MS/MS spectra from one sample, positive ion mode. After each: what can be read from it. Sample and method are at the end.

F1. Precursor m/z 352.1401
121.065 ... 10000 C8H9O+
352.140 ... 6938 C17H22NO7+ precursor
204.102 ... 5366 C12H14NO2+ (loss of C5H8O5)
186.091 ... 3628 C12H12NO+ (loss of C5H10O6)
161.084 ... 1655 C10H11NO+•
162.092 ... 1469 C10H12NO+ (loss of C7H10O6)
188.107 ... 1034 C12H14NO+ (loss of C5H8O6)
159.081 ... 876 C11H11O+ (loss of C6H11NO6)
222.115 ... 674
147.081 ... 637 C10H11O+
139.039 ... 553 C7H7O3+
210.036 ... 474
154.064 ... 469
160.076 ... 451 C10H10NO+ (loss of C7H12O6)
75.876 ... 413
Interpretation: Ion formula probably C17H22NO7+. RT = 0.4 min

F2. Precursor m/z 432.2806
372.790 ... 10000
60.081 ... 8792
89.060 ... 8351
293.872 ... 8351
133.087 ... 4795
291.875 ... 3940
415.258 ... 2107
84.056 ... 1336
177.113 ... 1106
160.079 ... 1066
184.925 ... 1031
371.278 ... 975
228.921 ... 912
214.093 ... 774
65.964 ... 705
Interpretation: Ion formula probably C18H42NO10+. RT = 0.4 min

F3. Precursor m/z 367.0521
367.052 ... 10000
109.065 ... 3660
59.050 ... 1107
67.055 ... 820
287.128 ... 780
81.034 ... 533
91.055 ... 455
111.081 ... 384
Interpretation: Low-mass fragments fit 111.081 C7H11O+, 91.055 C7H7+, 81.034 C5H5O+, 67.055 C5H7+, 59.050 C3H7O+. No confident formula. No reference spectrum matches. RT = 1.9 min

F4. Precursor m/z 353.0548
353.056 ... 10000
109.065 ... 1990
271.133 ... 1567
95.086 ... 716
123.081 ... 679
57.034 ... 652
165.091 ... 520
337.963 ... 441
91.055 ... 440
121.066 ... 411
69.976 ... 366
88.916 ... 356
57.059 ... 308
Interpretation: Low-mass fragments fit 123.081 C8H11O+, 121.066 C8H9O+, 109.065 C7H9O+, 95.086 C7H11+, 91.055 C7H7+, 57.034 C3H5O+. Commonly read as 91.055 (benzyl or tropylium), though other structures fit. No confident formula. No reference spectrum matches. RT = 3.9 min

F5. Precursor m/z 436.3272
436.328 ... 10000 C22H46NO7+ precursor
60.081 ... 3296 C3H10N+
57.071 ... 1100 C4H9+
85.029 ... 958 C4H5O2+
69.034 ... 613 C4H5O+
57.034 ... 572 C3H5O+
71.086 ... 456 C5H11+
85.101 ... 422 C6H13+
127.039 ... 275 C6H7O3+
87.044 ... 247 C4H7O2+
97.029 ... 233 C5H5O2+
81.034 ... 222 C5H5O+
61.029 ... 209 C2H5O2+
274.276 ... 181 C16H36NO2+ (loss of C6H10O5)
59.050 ... 124
73.029 ... 116
75.045 ... 104
418.740 ... 104
91.039 ... 99
145.050 ... 97
85.097 ... 83
99.044 ... 79
55.019 ... 69
Interpretation: Ion formula probably C22H46NO7+. RT = 5.0 min

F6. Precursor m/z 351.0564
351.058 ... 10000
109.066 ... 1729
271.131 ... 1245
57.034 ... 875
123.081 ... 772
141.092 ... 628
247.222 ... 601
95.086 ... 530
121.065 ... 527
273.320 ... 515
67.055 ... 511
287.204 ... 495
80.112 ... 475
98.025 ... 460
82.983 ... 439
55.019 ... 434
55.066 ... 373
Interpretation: Low-mass fragments fit 141.092 C8H13O2+, 123.081 C8H11O+, 109.066 C7H9O+, 95.086 C7H11+, 67.055 C5H7+, 57.034 C3H5O+, 55.019 C3H3O+. No confident formula. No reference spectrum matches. RT = 3.9 min

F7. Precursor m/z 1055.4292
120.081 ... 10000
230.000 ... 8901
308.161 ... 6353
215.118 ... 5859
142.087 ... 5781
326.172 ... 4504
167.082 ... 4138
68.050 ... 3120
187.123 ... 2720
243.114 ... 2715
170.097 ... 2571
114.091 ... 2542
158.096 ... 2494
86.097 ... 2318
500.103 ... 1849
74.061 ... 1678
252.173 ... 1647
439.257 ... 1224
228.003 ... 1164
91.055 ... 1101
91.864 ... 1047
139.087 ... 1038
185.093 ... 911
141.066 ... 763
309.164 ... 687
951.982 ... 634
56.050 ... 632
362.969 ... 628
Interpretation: Low-mass fragments fit 170.097 C12H12N+, 158.096 C11H12N+, 139.087 C7H11N2O+, 120.081 C8H10N+, 91.055 C7H7+, 86.097 C5H12N+, 74.061 C3H8NO+, 68.050 C4H6N+, 56.050 C3H6N+. Commonly read as 120.081 (phenylalanine immonium), 86.097 (leucine or isoleucine immonium), though other structures fit. No confident formula. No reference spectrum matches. RT = 6.3 min

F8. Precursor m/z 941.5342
150.092 ... 10000 C9H12NO+
86.097 ... 7676 C5H12N+
386.208 ... 5767
181.134 ... 5557 C10H17N2O+
209.129 ... 4885 C11H17N2O2+
308.161 ... 4297
326.172 ... 3171
142.087 ... 3042 C7H12NO2+
167.082 ... 2988 C8H11N2O2+
153.139 ... 2344 C9H17N2+
274.146 ... 1932
114.092 ... 1631 C6H12NO+
68.050 ... 1538 C4H6N+
124.113 ... 1222 C8H14N+
277.192 ... 1071 C16H25N2O2+
249.198 ... 1058 C15H25N2O+
74.061 ... 1028 C3H8NO+
295.168 ... 999
252.172 ... 973 C13H22N3O2+
136.113 ... 935 C9H14N+
439.261 ... 637
574.360 ... 597
56.051 ... 486 C3H6N+
874.724 ... 481
507.739 ... 474
206.240 ... 464
139.087 ... 460 C7H11N2O+
292.712 ... 448
Interpretation: Ion formula probably C47H73N8O12+. Class: Peptidomimetics. RT = 4.7 min

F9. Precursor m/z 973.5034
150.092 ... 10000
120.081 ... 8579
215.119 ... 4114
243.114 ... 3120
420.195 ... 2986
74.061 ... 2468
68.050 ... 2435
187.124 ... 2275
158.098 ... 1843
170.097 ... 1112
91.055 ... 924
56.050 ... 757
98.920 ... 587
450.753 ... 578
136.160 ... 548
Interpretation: Low-mass fragments fit 170.097 C12H12N+, 158.098 C11H12N+, 150.092 C9H12NO+, 120.081 C8H10N+, 91.055 C7H7+, 74.061 C3H8NO+, 68.050 C4H6N+, 56.050 C3H6N+. Commonly read as 120.081 (phenylalanine immonium), though other structures fit. No confident formula. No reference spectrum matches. RT = 6.0 min

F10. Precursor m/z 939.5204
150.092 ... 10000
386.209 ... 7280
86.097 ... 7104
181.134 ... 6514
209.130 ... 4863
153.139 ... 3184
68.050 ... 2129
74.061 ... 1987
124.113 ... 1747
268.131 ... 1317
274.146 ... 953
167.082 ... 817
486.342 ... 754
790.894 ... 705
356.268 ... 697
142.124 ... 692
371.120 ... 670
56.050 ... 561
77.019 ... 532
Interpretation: Low-mass fragments fit 153.139 C9H17N2+, 142.124 C8H16NO+, 124.113 C8H14N+, 86.097 C5H12N+, 74.061 C3H8NO+, 68.050 C4H6N+, 56.050 C3H6N+. Commonly read as 86.097 (leucine or isoleucine immonium), though other structures fit. No confident formula. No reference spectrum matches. RT = 5.8 min

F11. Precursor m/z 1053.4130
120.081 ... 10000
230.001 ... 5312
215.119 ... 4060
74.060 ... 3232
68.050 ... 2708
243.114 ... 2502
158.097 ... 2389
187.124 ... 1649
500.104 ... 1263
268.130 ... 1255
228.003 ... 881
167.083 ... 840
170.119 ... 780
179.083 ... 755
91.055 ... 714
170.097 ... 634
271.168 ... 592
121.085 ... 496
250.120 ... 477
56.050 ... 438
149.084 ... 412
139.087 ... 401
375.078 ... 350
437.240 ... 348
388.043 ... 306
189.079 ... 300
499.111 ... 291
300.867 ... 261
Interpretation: Low-mass fragments fit 170.119 C9H16NO2+, 170.097 C12H12N+, 158.097 C11H12N+, 120.081 C8H10N+, 91.055 C7H7+, 74.060 C3H8NO+, 68.050 C4H6N+. Commonly read as 120.081 (phenylalanine immonium), though other structures fit. No confident formula. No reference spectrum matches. RT = 7.1 min

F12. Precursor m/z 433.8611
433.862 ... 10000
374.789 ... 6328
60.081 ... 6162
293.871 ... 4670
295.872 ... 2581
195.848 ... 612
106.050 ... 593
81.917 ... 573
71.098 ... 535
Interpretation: Reads as inorganic or metal-containing ion. RT = 0.4 min

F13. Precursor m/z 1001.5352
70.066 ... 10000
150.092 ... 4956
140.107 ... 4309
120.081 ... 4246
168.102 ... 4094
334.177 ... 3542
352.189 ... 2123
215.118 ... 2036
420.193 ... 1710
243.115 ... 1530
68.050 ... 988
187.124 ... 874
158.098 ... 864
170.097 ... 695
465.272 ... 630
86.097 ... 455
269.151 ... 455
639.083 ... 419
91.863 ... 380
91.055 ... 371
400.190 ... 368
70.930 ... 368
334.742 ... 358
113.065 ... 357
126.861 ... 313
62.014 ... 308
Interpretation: Low-mass fragments fit 170.097 C12H12N+, 158.098 C11H12N+, 150.092 C9H12NO+, 120.081 C8H10N+, 70.066 C4H8N+, 68.050 C4H6N+. Commonly read as 120.081 (phenylalanine immonium), 70.066 (proline immonium), though other structures fit. No confident formula. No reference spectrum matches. RT = 5.8 min

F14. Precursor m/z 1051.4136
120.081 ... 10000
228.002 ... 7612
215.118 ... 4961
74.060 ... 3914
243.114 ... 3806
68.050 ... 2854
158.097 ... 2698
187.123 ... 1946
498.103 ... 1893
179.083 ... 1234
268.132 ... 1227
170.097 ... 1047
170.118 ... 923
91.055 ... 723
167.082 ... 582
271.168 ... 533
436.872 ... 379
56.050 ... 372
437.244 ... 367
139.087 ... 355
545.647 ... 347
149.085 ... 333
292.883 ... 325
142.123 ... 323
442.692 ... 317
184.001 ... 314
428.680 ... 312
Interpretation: Low-mass fragments fit 170.118 C9H16NO2+, 170.097 C12H12N+, 158.097 C11H12N+, 120.081 C8H10N+, 91.055 C7H7+, 74.060 C3H8NO+, 68.050 C4H6N+. Commonly read as 120.081 (phenylalanine immonium), though other structures fit. No confident formula. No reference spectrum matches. RT = 7.1 min

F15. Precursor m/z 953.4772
70.066 ... 10000 C4H8N+
251.140 ... 6133 C13H19N2O3+
120.081 ... 5830 C8H10N+
150.092 ... 4749 C9H12NO+
140.107 ... 3635 C8H14NO+
168.102 ... 2795 C9H14NO2+
215.119 ... 2173 C13H15N2O+
243.114 ... 2146 C14H15N2O2+
420.192 ... 1821
181.098 ... 1714 C9H13N2O2+
68.050 ... 1147 C4H6N+
158.097 ... 1136 C11H12N+
187.123 ... 1099 C12H15N2+
91.055 ... 602 C7H7+
170.097 ... 547 C12H12N+
417.215 ... 503
179.082 ... 457 C9H11N2O2+
298.158 ... 424
326.153 ... 391
71.050 ... 343
334.176 ... 269
295.166 ... 235
213.104 ... 231
755.370 ... 207
557.725 ... 206
372.037 ... 204
Interpretation: Ion formula probably C50H65N8O11+. RT = 5.4 min

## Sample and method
Sample origin: Cyanobacteria
Mass spectrometer: Q Exactive
Study design: Extracts and fractions of a cyanobacterium (strain 2286) were analysed by LC-MS/MS on a Q Exactive to benchmark data-dependent acquisition settings. Runs include crude extract, SPE fractions, and solvent blanks.
Preparation in this study: Crude extract and SPE fractions of cyanobacterium; C18 Kinetex 100 x 2.1 mm 1.6 um column; Q Exactive positive mode data-dependent MS2 with varying top-N; 5 uL injection.
Run details: method: Q Exactive positive, data-dependent top 4
Dataset: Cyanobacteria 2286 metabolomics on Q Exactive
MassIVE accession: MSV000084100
